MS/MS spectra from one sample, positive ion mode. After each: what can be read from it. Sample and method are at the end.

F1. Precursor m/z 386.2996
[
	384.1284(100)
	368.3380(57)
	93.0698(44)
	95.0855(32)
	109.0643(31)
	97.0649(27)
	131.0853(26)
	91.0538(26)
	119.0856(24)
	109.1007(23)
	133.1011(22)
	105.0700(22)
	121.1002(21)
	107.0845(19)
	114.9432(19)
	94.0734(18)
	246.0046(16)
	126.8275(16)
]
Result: Small ions: 133.1011 C10H13+, 131.0853 C10H11+, 121.1002 C9H13+, 119.0856 C9H11+, 109.1007 C8H13+, 107.0845 C8H11+, 105.0700 C8H9+, 97.0649 C6H9O+, 95.0855 C7H11+, 93.0698 C7H9+, 91.0538 C7H7+. Commonly read as 91.0538 (benzyl or tropylium), though other structures fit. It comes off at 648 s.

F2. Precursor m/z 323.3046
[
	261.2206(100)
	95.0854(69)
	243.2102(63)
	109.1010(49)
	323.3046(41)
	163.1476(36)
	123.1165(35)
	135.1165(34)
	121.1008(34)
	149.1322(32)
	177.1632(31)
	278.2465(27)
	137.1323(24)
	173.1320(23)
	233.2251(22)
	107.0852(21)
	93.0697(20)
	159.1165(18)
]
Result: Best ion formula, uncertain: C20H39N2O+. This ion alone may not settle the call. It comes off at 633 s.
Assigned peaks: 323.3046 C20H39N2O+ (precursor) | 278.2465 C18H32NO+ (C2H7N lost) | 233.2251 C17H29+ (C3H10N2O lost) | 177.1632 C13H21+ | 173.1320 C13H17+ | 163.1476 C12H19+ | 159.1165 C12H15+ | 149.1322 C11H17+ | 137.1323 C10H17+ | 135.1165 C10H15+ | 123.1165 C9H15+ | 121.1008 C9H13+ | 109.1010 C8H13+ | 107.0852 C8H11+ | 95.0854 C7H11+ | 93.0697 C7H9+

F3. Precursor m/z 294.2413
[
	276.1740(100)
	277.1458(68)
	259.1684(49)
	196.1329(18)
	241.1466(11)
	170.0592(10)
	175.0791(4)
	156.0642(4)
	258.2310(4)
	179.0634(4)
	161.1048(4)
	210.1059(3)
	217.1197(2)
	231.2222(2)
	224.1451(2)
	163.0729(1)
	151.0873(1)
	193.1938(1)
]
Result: The ion is C18H32NO2+. This scan alone may not settle the call. Some main peaks are unassigned, so the spectrum may be mixed. It comes off at 653 s.

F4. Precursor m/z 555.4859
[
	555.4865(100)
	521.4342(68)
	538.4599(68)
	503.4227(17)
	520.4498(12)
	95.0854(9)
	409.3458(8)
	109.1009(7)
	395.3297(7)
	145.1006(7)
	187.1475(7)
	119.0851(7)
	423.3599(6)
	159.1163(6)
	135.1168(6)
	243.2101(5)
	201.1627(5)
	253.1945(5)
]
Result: Best ion formula, uncertain: C36H63N2O2+. This ion alone may not settle the call. It comes off at 625 s.
Assigned peaks: 555.4865 C36H63N2O2+ (precursor) | 538.4599 C36H60NO2+ (NH3 lost) | 520.4498 C36H58NO+ (H2O + NH3 lost) | 423.3599 C30H47O+ | 409.3458 C29H45O+ | 395.3297 C28H43O+ | 253.1945 C19H25+ | 243.2101 C18H27+ | 201.1627 C15H21+ | 187.1475 C14H19+ | 159.1163 C12H15+ | 145.1006 C11H13+ | 135.1168 C10H15+ | 119.0851 C9H11+ | 109.1009 C8H13+ | 95.0854 C7H11+

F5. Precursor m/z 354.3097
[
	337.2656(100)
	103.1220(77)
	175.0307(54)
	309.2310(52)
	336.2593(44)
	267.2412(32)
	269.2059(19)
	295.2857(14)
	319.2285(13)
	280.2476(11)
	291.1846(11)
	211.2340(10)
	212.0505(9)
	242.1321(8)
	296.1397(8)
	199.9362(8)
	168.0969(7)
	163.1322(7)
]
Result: Best ion formula, uncertain: C20H40N3O2+. This scan alone may not settle the call. Some main peaks are unassigned, so the spectrum may be mixed. It comes off at 653 s.

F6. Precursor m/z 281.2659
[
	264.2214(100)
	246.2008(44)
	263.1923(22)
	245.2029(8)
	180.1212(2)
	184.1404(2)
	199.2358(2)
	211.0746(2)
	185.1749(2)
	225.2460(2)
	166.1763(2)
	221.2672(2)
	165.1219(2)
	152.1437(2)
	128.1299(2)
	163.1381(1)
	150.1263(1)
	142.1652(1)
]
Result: Best ion formula, uncertain: C18H34NO+. What was isolated is the M+1 isotope of that ion. It comes off at 678 s.

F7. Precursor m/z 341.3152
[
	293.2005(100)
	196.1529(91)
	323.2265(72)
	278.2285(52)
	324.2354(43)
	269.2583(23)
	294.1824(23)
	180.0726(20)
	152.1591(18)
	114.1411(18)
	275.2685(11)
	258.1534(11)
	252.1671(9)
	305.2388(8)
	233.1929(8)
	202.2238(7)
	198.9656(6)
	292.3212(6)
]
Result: Best ion formula, uncertain: C20H41N2O2+. This scan alone may not settle the call. It comes off at 598 s.

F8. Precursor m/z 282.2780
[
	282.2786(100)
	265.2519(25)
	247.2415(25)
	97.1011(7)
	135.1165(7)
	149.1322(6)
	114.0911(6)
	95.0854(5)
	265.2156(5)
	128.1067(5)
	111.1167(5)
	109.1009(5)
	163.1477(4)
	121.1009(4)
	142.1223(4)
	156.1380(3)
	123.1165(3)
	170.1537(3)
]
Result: Tentatively the lipid FA 18:1 amide (C18H35NO, [M+H]+). It comes off at 615 s.
Assigned peaks: 282.2786 C18H36NO+ (precursor) | 265.2519 C18H33O+ (NH3 lost) | 247.2415 C18H31+ (H2O + NH3 lost) | 170.1537 C10H20NO+ | 156.1380 C9H18NO+ | 149.1322 C11H17+ | 142.1223 C8H16NO+ | 135.1165 C10H15+ | 128.1067 C7H14NO+ | 123.1165 C9H15+ | 121.1009 C9H13+ | 114.0911 C6H12NO+ | 111.1167 C8H15+ | 109.1009 C8H13+ | 97.1011 C7H13+ | 95.0854 C7H11+

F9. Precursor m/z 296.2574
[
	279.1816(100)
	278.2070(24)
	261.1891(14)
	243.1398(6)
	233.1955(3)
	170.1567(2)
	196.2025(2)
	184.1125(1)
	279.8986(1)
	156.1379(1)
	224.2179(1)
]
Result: Best ion formula, uncertain: C18H34NO2+. This ion alone may not settle the call. Some main peaks are unassigned, so the spectrum may be mixed. It comes off at 584 s.

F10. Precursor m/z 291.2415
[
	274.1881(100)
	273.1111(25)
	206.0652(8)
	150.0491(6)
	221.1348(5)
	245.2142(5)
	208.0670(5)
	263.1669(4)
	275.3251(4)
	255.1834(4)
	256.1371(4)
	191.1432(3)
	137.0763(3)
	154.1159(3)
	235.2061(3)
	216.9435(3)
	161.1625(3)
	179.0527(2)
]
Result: The ion is C18H31N2O+. This scan alone may not settle the call. Some main peaks are unassigned, so the spectrum may be mixed. It comes off at 657 s.

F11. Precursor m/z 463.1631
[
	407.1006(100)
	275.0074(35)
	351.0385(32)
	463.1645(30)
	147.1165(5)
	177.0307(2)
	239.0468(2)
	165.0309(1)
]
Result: Neutral losses: C4H8 to 407.1006. Tentative formulas, best first: C20H33O8P2+ 0.17. It comes off at 566 s.

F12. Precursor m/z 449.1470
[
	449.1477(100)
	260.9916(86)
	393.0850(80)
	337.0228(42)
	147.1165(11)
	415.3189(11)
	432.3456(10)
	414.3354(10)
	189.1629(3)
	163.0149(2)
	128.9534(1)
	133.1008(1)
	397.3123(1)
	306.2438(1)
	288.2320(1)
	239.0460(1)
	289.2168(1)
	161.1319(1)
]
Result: Neutral losses: C4H8 to 393.0850. Small ions: 147.1165 C11H15+. Tentative formulas, best first: C19H31O8P2+ 0.40; C20H25N4O6S+ 0.30. It comes off at 659 s.

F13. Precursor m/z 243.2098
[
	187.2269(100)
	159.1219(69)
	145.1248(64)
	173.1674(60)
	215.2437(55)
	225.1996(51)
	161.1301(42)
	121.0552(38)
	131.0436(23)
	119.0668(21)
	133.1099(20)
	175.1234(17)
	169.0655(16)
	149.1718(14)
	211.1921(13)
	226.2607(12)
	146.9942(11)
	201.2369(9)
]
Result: The ion is C18H27+. This scan alone may not settle the call. Some main peaks are unassigned, so the spectrum may be mixed. It comes off at 570 s.

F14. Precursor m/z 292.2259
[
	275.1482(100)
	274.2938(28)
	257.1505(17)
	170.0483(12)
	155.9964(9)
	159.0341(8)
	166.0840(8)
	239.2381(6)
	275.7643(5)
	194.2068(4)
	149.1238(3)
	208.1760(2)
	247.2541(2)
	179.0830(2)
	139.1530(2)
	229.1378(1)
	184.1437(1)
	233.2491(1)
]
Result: The ion is C18H30NO2+. This scan alone may not settle the call. Some main peaks are unassigned, so the spectrum may be mixed. It comes off at 588 s.

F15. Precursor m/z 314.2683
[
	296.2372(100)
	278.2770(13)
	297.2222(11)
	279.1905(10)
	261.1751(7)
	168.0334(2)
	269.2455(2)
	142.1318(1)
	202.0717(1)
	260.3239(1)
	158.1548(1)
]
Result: Best ion formula, uncertain: C18H36NO3+. This scan alone may not settle the call. It comes off at 578 s.

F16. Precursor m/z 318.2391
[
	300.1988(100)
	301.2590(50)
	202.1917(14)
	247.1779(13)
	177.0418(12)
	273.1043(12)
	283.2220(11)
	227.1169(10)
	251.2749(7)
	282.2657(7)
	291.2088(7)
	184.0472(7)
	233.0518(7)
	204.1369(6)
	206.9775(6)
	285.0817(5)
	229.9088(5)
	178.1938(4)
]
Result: The ion is C18H33NNaO2+. This ion alone may not settle the call. It comes off at 571 s.

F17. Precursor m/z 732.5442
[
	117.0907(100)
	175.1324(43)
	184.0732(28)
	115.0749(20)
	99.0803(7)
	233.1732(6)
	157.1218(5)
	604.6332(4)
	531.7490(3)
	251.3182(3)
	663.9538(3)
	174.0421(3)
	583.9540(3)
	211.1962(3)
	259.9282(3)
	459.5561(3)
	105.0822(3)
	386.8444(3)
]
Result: [M+NH4]+ of C36H74O13, probably PPG (12), CC(O)COC(C)COC(C)COC(C)COC(C)COC(C)COC(C)COC(C)COC(C)COC(C)COC(C)COC(C)CO. It comes off at 632 s.
Assigned peaks: 233.1732 C12H25O4+ | 184.0732 C9H12O4+• | 175.1324 C9H19O3+ | 157.1218 C9H17O2+ | 117.0907 C6H13O2+ | 115.0749 C6H11O2+ | 99.0803 C6H11O+
Chance of each structure for C36H74O13 [M+NH4]+: PPG (12), CC(O)COC(C)COC(C)COC(C)COC(C)COC(C)COC(C)COC(C)COC(C)COC(C)COC(C)COC(C)CO 85% | something else 15%

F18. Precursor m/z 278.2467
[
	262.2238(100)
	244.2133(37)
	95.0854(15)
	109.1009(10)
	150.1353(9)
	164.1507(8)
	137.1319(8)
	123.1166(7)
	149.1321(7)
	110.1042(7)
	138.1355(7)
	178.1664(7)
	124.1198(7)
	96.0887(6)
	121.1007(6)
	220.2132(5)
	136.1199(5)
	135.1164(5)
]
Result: The ion is C18H32NO+. This scan alone may not settle the call. Some main peaks are unassigned, so the spectrum may be mixed. It comes off at 636 s.

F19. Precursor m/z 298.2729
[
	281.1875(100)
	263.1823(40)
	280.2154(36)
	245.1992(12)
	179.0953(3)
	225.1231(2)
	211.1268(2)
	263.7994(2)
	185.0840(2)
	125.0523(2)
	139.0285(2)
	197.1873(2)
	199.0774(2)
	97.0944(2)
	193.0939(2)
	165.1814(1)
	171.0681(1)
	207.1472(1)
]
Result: Best ion formula, uncertain: C18H36NO2+. Some main peaks are unassigned, so the spectrum may be mixed. It comes off at 566 s.

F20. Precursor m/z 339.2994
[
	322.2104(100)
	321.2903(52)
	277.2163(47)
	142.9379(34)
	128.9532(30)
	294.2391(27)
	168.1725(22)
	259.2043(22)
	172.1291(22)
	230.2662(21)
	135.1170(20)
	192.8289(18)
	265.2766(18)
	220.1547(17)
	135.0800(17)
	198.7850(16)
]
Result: The ion is C20H39N2O2+. This scan alone may not settle the call. It comes off at 678 s.

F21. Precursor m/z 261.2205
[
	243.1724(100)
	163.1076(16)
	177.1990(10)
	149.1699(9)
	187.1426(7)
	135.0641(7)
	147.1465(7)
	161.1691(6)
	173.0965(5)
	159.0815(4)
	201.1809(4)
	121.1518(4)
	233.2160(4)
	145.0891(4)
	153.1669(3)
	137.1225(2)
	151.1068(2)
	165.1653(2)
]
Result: The ion is C18H29O+. This scan alone may not settle the call. Some main peaks are unassigned, so the spectrum may be mixed. It comes off at 592 s.

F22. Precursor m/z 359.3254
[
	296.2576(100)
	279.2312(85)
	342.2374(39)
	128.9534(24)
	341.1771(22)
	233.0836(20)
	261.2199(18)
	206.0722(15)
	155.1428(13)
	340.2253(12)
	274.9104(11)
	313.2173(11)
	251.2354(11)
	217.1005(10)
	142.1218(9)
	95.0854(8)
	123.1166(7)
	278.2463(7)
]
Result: Small ions: 155.1428 C10H19O+, 123.1166 C9H15+, 95.0854 C7H11+. It comes off at 607 s.

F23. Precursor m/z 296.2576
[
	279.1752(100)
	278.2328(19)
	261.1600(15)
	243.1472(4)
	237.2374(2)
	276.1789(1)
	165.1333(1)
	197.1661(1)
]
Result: Best ion formula, uncertain: C18H34NO2+. Some main peaks are unassigned, so the spectrum may be mixed. It comes off at 648 s.

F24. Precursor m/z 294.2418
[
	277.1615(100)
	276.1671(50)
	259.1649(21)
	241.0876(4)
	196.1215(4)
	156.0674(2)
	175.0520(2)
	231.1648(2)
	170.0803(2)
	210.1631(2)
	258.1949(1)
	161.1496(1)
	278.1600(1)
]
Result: The ion is C18H32NO2+. This scan alone may not settle the call. Some main peaks are unassigned, so the spectrum may be mixed. It comes off at 591 s.

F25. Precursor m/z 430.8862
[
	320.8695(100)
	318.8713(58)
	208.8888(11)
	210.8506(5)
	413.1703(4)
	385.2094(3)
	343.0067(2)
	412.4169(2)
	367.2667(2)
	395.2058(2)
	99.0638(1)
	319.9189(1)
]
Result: Reads as inorganic or metal-containing ion. This scan alone may not settle the call. It comes off at 674 s.

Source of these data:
Organism or sample type: Mus musculus
MS platform: LTQ Orbitrap Velos
Study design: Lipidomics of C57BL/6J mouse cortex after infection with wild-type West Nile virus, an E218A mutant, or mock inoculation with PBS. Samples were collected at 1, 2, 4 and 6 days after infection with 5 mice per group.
This injection: method: LC-MS/MS lipidomics, positive mode, C18 150 mm; treatment: wild-type West Nile virus; strain: C57BL/6J; time: 4 days; material: brain cortex; extract: MPLEx chloroform/methanol, lipid phase
Project: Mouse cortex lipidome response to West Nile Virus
